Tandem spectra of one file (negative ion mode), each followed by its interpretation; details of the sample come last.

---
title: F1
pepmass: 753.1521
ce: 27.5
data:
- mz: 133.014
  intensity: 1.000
  assignment: "C4H5O5-"
- mz: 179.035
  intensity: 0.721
  assignment: "C9H7O4-"
- mz: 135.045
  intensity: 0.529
  assignment: "C8H7O2-"
- mz: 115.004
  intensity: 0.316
  assignment: "C4H3O4-"
- mz: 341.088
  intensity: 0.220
  assignment: "C15H17O9-"
- mz: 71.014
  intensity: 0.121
  assignment: "C3H3O2-"
- mz: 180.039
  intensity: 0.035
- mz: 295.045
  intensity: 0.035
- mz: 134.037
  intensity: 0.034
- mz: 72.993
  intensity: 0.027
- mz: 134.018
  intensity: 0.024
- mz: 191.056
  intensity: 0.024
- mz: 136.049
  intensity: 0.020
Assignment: Ion formula probably C32H33O21-.

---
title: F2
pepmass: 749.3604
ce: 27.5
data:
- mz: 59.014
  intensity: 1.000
  assignment: "C2H3O2-"
- mz: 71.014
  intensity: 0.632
  assignment: "C3H3O2-"
- mz: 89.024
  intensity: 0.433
  assignment: "C3H5O3-"
- mz: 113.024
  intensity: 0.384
  assignment: "C5H5O3-"
- mz: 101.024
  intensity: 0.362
  assignment: "C4H5O3-"
- mz: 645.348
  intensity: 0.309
  assignment: "C32H53O13-"
- mz: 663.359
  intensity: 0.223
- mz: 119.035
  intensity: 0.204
  assignment: "C4H7O4-"
- mz: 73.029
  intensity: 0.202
  assignment: "C3H5O2-"
- mz: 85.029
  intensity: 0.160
  assignment: "C4H5O2-"
- mz: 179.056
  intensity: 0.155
  assignment: "C6H11O6-"
- mz: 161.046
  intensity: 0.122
  assignment: "C6H9O5-"
- mz: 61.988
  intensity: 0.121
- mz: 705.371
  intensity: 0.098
  assignment: "C34H57O15- (loss of CO2)"
- mz: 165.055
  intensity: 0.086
  assignment: "C9H9O3-"
- mz: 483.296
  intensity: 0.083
  assignment: "C26H43O8-"
- mz: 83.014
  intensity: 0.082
  assignment: "C4H3O2-"
- mz: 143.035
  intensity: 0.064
  assignment: "C6H7O4-"
Assignment: Ion formula probably C35H57O17-.

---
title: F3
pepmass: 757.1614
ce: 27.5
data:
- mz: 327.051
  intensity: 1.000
  assignment: "C17H11O7-"
- mz: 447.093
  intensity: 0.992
  assignment: "C21H19O11-"
- mz: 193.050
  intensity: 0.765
  assignment: "C10H9O4-"
- mz: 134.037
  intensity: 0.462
  assignment: "C8H6O2-•"
- mz: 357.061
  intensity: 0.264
  assignment: "C18H13O8-"
- mz: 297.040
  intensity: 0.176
  assignment: "C16H9O6-"
- mz: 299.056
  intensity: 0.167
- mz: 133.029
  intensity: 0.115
  assignment: "C8H5O2-"
- mz: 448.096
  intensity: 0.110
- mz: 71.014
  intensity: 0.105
  assignment: "C3H3O2-"
- mz: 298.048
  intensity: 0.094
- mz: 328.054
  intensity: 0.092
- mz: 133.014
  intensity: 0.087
  assignment: "C4H5O5-"
- mz: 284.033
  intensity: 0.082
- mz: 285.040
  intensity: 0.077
  assignment: "C15H9O6-"
- mz: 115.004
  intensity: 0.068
  assignment: "C4H3O4-"
- mz: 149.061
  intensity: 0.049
  assignment: "C9H9O2-"
- mz: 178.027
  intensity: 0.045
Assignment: C35H33O19-; most likely C35H34O19 as [M-H]-. No structure assigned.

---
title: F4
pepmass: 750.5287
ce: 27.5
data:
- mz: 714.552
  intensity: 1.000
  assignment: "C40H76NO9- (loss of HCl)"
- mz: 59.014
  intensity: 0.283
  assignment: "C2H3O2-"
- mz: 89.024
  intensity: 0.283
  assignment: "C3H5O3-"
- mz: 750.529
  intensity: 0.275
  assignment: "C40H77ClNO9- precursor"
- mz: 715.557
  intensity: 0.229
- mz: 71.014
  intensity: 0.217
  assignment: "C3H3O2-"
- mz: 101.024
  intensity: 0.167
  assignment: "C4H5O3-"
- mz: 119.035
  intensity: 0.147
  assignment: "C4H7O4-"
- mz: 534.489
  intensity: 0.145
  assignment: "C34H64NO3-"
- mz: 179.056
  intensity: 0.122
  assignment: "C6H11O6-"
- mz: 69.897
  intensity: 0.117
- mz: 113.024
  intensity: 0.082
  assignment: "C5H5O3-"
- mz: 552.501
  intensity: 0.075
  assignment: "C34H66NO4-"
- mz: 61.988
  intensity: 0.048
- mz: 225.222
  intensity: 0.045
  assignment: "C15H29O-"
- mz: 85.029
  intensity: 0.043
  assignment: "C4H5O2-"
- mz: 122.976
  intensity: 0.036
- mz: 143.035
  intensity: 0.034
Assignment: C40H77ClNO9-; most likely C40H77NO9 as [M+Cl]-. No structure assigned.

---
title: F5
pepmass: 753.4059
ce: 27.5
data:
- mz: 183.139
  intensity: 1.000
  assignment: "C11H19O2-"
- mz: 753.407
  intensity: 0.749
  assignment: "C39H61O14- precursor"
- mz: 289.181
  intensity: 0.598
  assignment: "C18H25O3-"
- mz: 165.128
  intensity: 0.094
  assignment: "C11H17O-"
- mz: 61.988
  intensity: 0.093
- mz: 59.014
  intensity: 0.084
  assignment: "C2H3O2-"
- mz: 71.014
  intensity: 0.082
  assignment: "C3H3O2-"
- mz: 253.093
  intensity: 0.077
  assignment: "C9H17O8-"
- mz: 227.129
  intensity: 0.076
  assignment: "C12H19O4-"
- mz: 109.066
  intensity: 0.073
  assignment: "C7H9O-"
- mz: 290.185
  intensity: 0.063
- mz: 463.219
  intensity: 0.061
  assignment: "C21H35O11-"
- mz: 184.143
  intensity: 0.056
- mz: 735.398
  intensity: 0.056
  assignment: "C39H59O13- (loss of H2O)"
- mz: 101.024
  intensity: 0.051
  assignment: "C4H5O3-"
- mz: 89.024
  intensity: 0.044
  assignment: "C3H5O3-"
- mz: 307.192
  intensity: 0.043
  assignment: "C18H27O4-"
- mz: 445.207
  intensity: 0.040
  assignment: "C21H33O10-"
Assignment: C39H61O14-; most likely C39H62O14 as [M-H]-. No structure assigned.

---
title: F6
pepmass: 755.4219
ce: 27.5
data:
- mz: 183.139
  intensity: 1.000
  assignment: "C11H19O2-"
- mz: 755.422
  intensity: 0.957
  assignment: "C39H63O14- precursor"
- mz: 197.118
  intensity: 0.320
  assignment: "C11H17O3-"
- mz: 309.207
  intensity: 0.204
  assignment: "C18H29O4-"
- mz: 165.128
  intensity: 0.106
  assignment: "C11H17O-"
- mz: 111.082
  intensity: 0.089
  assignment: "C7H11O-"
- mz: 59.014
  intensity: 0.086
  assignment: "C2H3O2-"
- mz: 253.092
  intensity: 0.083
  assignment: "C9H17O8-"
- mz: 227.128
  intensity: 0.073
  assignment: "C12H19O4-"
- mz: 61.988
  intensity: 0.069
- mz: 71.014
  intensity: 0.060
  assignment: "C3H3O2-"
- mz: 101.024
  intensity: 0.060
  assignment: "C4H5O3-"
- mz: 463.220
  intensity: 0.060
  assignment: "C21H35O11-"
- mz: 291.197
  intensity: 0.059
  assignment: "C18H27O3-"
- mz: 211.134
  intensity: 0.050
  assignment: "C12H19O3-"
- mz: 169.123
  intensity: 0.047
  assignment: "C10H17O2-"
- mz: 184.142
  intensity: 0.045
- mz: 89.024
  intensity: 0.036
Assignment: Ion formula probably C39H63O14-.

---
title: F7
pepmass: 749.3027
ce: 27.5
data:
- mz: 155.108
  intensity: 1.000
  assignment: "C9H15O2-"
- mz: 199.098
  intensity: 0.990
  assignment: "C10H15O4-"
- mz: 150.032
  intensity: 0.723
  assignment: "C8H6O3-•"
- mz: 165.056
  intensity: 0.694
  assignment: "C9H9O3-"
- mz: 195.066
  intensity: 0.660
  assignment: "C10H11O4-"
- mz: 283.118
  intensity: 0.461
  assignment: "C14H19O6-"
- mz: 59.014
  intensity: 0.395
  assignment: "C2H3O2-"
- mz: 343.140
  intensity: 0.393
  assignment: "C16H23O8-"
- mz: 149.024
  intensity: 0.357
  assignment: "C8H5O3-"
- mz: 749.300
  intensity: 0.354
  assignment: "C37H49O16- precursor"
- mz: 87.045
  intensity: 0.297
  assignment: "C4H7O2-"
- mz: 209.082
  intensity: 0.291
  assignment: "C11H13O4-"
- mz: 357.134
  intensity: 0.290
  assignment: "C20H21O6-"
- mz: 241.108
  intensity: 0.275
  assignment: "C12H17O5-"
- mz: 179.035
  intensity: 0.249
  assignment: "C9H7O4-"
- mz: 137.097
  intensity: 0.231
  assignment: "C9H13O-"
- mz: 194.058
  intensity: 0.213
  assignment: "C10H10O4-•"
- mz: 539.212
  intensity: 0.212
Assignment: Ion formula probably C37H49O16-.

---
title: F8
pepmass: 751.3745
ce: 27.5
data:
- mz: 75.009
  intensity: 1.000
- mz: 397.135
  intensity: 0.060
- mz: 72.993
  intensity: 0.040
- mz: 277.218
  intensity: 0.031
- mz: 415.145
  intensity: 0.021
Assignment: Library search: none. Tentative formulas, best first: C35H59O17- 0.39. By mass alone: 75.009 C2H3O3-.

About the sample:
Organism listed for the study: Ficus carica
Mass spectrometer: Q Exactive
Title: Reference metabolome of Ficus carica, several tissues, redundant spectra removed
